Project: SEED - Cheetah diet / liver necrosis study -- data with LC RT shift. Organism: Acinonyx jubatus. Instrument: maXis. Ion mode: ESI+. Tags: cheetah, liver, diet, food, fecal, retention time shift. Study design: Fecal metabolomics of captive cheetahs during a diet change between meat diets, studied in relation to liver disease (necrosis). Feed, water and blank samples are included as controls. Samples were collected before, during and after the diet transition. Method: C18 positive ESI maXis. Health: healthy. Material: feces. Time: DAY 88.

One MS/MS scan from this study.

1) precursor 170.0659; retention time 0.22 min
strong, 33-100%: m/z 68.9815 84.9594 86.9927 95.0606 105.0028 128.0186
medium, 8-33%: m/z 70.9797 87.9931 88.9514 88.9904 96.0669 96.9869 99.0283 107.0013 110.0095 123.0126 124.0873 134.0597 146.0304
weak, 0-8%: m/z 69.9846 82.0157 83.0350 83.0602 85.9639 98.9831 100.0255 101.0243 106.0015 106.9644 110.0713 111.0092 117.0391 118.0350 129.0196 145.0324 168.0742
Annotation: Mass differences fit C3H6 to 128.0186.
